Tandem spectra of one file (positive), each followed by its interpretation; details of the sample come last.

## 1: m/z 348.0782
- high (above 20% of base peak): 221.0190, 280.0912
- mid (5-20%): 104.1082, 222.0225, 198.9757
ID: Fragments with one fitting formula: 104.1082 C5H14NO+. Ranked ion formulas (unconfirmed): C10H24NO6P2S+ 0.24. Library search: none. Observed at 16 s.

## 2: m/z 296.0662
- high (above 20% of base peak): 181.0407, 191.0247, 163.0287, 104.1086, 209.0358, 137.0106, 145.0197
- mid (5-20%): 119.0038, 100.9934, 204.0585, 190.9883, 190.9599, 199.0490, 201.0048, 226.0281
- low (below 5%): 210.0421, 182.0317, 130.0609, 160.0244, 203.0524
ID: [M+K]+ of C8H20NO6P, probably Glycero-3-phosphocholine, C[N+](C)(C)CCOP(=O)([O-])OCC(O)CO. This scan alone may not settle the call. Observed at 18 s.
Structure candidates for C8H20NO6P [M+K]+, most likely first: Glycero-3-phosphocholine, C[N+](C)(C)CCOP(=O)([O-])OCC(O)CO 0.80 | something else 0.20
Assigned peaks: 190.9883 C4H9KO4P+ | 191.0247 C5H13KO3P+

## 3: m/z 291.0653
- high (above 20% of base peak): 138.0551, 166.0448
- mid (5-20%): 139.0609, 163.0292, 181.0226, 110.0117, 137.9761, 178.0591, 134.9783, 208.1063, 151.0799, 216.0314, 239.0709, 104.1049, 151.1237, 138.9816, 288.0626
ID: Fragments with one fitting formula: 151.1237 C9H15N2+. Ranked ion formulas (unconfirmed): C10H15N2O6S+ 0.10. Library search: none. Observed at 37 s.

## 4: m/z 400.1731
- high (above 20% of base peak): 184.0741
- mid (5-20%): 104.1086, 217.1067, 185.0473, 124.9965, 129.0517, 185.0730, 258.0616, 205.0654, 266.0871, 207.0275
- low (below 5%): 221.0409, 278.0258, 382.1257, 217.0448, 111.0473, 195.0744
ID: Best ion formula, uncertain: C15H31NO9P+. Likely class: Glycerophospholipids. Observed at 72 s.
Assigned peaks: 205.0654 C15H9O+ | 217.0448 C5H14O7P+ | 217.1067 C10H17O5+ | 221.0409 C4H14O8P+

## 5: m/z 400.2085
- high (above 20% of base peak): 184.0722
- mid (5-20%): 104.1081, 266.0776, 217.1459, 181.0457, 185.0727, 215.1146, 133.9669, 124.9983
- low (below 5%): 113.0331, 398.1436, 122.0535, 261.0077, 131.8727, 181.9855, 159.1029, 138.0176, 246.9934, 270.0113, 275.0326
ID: Tentatively the lipid LPC 8:0;O (C16H34NO8P, [M+H]+). Observed at 145 s.
Assigned peaks: 104.1081 C5H14NO+ | 124.9983 C2H6O4P+ | 138.0176 C6H4NO3+ | 159.1029 C8H15O3+ | 181.9855 C3H5NO6P+ | 184.0722 C5H15NO4P+

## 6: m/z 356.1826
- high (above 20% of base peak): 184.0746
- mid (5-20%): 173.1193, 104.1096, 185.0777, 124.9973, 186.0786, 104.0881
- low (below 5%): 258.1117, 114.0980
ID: Tentatively the lipid LPC 6:0 (C14H30NO7P, [M+H]+). This scan alone may not settle the call. Observed at 168 s.
Assigned peaks: 258.1117 C8H21NO6P+

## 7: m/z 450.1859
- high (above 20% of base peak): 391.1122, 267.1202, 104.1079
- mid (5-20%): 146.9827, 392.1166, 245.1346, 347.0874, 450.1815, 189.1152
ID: Likely the lipid LPC 9:1;O2 (C17H34NO9P, [M+Na]+). Observed at 175 s.
Assigned peaks: 104.1079 C5H14NO+ | 245.1346 C10H22NaO5+ | 347.0874 C12H21NaO8P+ | 391.1122 C14H25NaO9P+ | 450.1815 precursor

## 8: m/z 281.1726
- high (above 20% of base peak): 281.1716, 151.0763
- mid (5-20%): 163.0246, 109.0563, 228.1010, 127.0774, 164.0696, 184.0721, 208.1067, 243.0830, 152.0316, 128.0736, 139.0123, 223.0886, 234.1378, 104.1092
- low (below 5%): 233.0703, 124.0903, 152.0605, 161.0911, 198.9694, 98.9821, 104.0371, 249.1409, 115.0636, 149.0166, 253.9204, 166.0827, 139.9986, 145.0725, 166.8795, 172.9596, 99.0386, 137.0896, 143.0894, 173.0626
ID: No formula scored well. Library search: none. Observed at 185 s.

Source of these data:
Source given for the study: animalia
Mass spectrometer: maXis
Preparation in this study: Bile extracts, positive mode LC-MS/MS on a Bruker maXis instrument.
Material: bile
Method: positive mode LC-MS/MS, maXis
Title: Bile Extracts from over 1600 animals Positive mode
Keywords: Bile Acids, Animals, Bile Salts
